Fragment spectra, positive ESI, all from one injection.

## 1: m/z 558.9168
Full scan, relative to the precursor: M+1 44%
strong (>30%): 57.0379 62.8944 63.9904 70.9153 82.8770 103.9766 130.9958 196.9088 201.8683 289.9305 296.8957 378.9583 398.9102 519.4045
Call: Reads as inorganic or metal-containing ion. Estimated probability 0.65. Observed at 12.0 min. Collision energy 35.

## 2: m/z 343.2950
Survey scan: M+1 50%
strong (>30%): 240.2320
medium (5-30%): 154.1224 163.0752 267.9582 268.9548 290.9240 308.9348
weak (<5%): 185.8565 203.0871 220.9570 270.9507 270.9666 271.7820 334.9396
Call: Not annotated. Observed at 11.3 min. Collision energy 35.

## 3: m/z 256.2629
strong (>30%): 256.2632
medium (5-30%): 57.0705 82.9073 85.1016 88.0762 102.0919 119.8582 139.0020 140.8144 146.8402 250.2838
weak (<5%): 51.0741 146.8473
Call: Assigned ions: 102.0919 C5H12NO+, 88.0762 C4H10NO+, 85.1016 C6H13+, 57.0705 C4H9+. Ion formula probably C16H34NO+. The spectrum may be mixed. Observed at 9.8 min. Collision energy 35.

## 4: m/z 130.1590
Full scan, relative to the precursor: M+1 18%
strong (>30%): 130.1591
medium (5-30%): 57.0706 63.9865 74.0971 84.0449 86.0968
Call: Peaks explained: 86.0968 C5H12N+, 74.0971 C4H12N+, 57.0706 C4H9+. The ion is C8H20N+. Class: Organonitrogen compounds. Estimated probability 1.00. Observed at 12.1 min. Collision energy 35.

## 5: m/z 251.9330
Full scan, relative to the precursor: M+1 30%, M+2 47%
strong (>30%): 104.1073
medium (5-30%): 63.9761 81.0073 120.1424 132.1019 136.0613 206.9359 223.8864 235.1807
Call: Not annotated. Observed at 9.7 min. Collision energy 35.

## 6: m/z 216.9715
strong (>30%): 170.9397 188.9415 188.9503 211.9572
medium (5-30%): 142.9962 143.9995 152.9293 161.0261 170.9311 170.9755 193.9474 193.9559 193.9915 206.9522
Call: Losses from the precursor: C2H4 to 188.9415. The spectrum may be mixed. Observed at 11.2 min. Collision energy 35.

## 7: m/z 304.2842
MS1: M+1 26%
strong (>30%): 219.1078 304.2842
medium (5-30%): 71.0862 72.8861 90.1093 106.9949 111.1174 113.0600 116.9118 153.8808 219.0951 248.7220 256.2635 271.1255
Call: Ion formula probably C17H38NO3+. This spectrum alone may not be enough to confirm it. Observed at 4.6 min. Collision energy 35.

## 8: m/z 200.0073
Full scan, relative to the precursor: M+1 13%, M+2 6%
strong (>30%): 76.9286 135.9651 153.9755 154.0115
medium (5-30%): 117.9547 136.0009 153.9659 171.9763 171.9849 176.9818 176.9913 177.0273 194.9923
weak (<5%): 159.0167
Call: Reads as inorganic or metal-containing ion. Estimated probability 0.80. Observed at 9.7 min. Collision energy 35.

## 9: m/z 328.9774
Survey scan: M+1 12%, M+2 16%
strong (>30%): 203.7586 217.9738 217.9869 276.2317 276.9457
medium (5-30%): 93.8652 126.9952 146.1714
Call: Reads as inorganic or metal-containing ion. Estimated probability 0.65. Observed at 11.2 min. Collision energy 35.

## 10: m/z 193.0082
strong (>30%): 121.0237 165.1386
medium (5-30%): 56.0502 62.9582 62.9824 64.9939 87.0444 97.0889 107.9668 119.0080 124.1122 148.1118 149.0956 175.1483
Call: No confident match or formula. The spectrum may be mixed. Observed at 3.9 min. Collision energy 35.

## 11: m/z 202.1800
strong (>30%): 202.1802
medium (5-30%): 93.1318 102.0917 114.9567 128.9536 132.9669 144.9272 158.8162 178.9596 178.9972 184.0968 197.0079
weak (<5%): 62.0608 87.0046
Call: Fragment formulas: 102.0917 C5H12NO+, 62.0608 C2H8NO+. Ion formula probably C11H24NO2+. The spectrum may be mixed. Observed at 8.0 min. Collision energy 35.

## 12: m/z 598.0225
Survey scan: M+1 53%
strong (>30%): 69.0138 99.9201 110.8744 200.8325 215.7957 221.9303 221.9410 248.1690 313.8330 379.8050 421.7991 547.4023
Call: Reads as inorganic or metal-containing ion. Estimated probability 0.65. Observed at 10.2 min. Collision energy 35.

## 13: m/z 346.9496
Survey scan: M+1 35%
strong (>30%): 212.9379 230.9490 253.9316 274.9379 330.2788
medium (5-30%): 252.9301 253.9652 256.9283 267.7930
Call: Reads as inorganic or metal-containing ion. Estimated probability 0.80. Observed at 12.0 min. Collision energy 35.

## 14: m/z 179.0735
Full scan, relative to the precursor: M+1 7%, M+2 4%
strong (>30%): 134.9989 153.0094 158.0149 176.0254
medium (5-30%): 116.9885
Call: The ion is C7H15O3S+. This scan alone may not settle the call. Much of the strong signal is not assigned to this ion. Observed at 11.3 min. Collision energy 35.

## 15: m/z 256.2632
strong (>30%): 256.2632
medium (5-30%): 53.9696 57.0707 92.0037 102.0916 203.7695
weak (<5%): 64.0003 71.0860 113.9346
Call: Assigned ions: 102.0916 C5H12NO+, 71.0860 C5H11+, 57.0707 C4H9+. Ion formula probably C16H34NO+. The spectrum may be mixed. Observed at 8.8 min. Collision energy 35.

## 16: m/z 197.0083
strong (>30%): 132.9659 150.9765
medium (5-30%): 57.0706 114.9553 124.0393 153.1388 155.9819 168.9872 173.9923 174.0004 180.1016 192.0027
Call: Reads as inorganic or metal-containing ion. Estimated probability 0.80. Observed at 7.8 min. Collision energy 35.

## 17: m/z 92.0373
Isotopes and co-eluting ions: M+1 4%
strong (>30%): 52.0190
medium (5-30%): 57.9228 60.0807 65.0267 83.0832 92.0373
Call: Losses from the precursor: HCN to 65.0267. Observed at 10.2 min. Collision energy 35.

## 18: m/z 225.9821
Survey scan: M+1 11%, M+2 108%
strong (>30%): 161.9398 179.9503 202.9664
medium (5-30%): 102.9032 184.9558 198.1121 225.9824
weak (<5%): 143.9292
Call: Reads as inorganic or metal-containing ion. Estimated probability 0.80. Observed at 8.6 min. Collision energy 35.

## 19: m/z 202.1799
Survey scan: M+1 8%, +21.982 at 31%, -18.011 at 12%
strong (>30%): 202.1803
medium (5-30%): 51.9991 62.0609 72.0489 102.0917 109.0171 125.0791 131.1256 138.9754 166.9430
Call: Main product ions: 102.0917 C5H12NO+, 62.0609 C2H8NO+. [M+H]+ of C11H23NO2; best candidate, uncertain: 4-Hydroxy-1-(2-hydroxyethyl)-2,2,6,6-tetramethylpiperidine, CC1(C)CC(O)CC(C)(C)N1CCO. Observed at 6.4 min. Collision energy 35.

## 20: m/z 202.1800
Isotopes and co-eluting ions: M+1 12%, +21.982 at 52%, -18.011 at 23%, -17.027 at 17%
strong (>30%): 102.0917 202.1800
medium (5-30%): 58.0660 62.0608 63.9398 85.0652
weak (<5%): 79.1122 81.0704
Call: Assigned ions: 102.0917 C5H12NO+, 62.0608 C2H8NO+. [M+H]+ of C11H23NO2, probably 4-Hydroxy-1-(2-hydroxyethyl)-2,2,6,6-tetramethylpiperidine, CC1(C)CC(O)CC(C)(C)N1CCO. Estimated probability 0.76. Observed at 3.5 min. Collision energy 35.
Possible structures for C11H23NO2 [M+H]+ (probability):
  76% 4-Hydroxy-1-(2-hydroxyethyl)-2,2,6,6-tetramethylpiperidine, CC1(C)CC(O)CC(C)(C)N1CCO
  4% 1-(2-hydroxyethyl)-2,2,5,6-tetramethylpiperidin-4-ol, CC1C(O)CC(C)(C)N(CCO)C1C
  4% 1-(2-hydroxyethyl)-2,2,5,5-tetramethylpiperidin-4-ol, CC1(C)CN(CCO)C(C)(C)CC1O
  16% none of these

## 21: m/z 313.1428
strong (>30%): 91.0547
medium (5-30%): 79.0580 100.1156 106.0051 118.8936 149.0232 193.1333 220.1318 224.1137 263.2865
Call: Candidate ion formulas, none certain: C19H21O4+, score 0.90. Assuming C19H21O4+: peaks explained: 149.0232 C8H5O3+, 91.0547 C7H7+. The spectrum may be mixed. Observed at 9.8 min. Collision energy 35.

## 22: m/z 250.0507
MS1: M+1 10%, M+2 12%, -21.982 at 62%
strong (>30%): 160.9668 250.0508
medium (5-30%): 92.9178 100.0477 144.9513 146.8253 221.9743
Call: Reads as inorganic or metal-containing ion. Estimated probability 0.65. Observed at 3.4 min. Collision energy 35.

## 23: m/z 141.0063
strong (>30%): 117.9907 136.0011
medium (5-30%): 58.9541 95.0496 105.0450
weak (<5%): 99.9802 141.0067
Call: Reads as magnesium adduct ion (MgC4H6N2Cl+). Estimated probability 0.69. The spectrum may be mixed. Observed at 9.7 min. Collision energy 35.

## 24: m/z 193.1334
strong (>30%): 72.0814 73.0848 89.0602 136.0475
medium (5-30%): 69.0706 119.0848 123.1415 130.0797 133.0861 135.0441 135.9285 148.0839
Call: The ion is C11H17N2O+. Possibly formed in the source. Much of the strong signal is not assigned to this ion. The spectrum may be mixed. Observed at 7.0 min. Collision energy 35.

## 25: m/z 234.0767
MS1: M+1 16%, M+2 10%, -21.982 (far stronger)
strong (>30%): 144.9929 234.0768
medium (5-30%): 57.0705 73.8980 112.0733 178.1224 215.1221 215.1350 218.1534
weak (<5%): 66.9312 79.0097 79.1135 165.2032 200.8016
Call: Likely formula C7H17NO4S ([M+Na]+, ion C7H17NNaO4S+). This scan alone may not settle the call. Estimated probability 0.84. Observed at 8.9 min. Collision energy 35.
Possible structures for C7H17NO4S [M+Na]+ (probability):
  43% C[N+](C)(CCO)CCCS(=O)(=O)[O-]
  57% none of these

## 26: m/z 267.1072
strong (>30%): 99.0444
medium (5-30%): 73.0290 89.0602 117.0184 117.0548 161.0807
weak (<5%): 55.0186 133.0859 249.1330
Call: Assigned ions: 117.0548 C5H9O3+, 117.0184 C4H5O4+, 99.0444 C5H7O2+, 73.0290 C3H5O2+. Ion formula probably C10H19O8+. Estimated probability 0.77. The spectrum may be mixed. Observed at 2.4 min. Collision energy 35.
Possible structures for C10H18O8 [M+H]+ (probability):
  15% 2-(4,5-dihydroxyoxan-3-yl)oxyoxane-3,4,5-triol, OC1COCC(OC2OCC(O)C(O)C2O)C1O
  5% COCC(COC1OCC(O)C(O)C1O)OC=O
  80% none of these

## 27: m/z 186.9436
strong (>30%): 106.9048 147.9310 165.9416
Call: Reads as inorganic or metal-containing ion. Estimated probability 0.80. The spectrum may be mixed. Observed at 5.8 min. Collision energy 35.

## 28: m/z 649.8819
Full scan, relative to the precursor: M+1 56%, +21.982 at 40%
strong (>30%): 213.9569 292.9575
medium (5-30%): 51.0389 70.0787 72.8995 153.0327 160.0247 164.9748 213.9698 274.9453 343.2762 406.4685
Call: Reads as inorganic or metal-containing ion. Estimated probability 0.65. Observed at 12.3 min. Collision energy 35.

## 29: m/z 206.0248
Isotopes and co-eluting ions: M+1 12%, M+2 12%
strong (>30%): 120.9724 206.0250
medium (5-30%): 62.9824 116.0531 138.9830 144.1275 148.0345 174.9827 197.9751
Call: Reads as inorganic or metal-containing ion. Estimated probability 0.80. Observed at 7.7 min. Collision energy 35.

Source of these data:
MS platform: Q Exactive
Sample: run type: blank; method: HILIC positive mode DDA
Study: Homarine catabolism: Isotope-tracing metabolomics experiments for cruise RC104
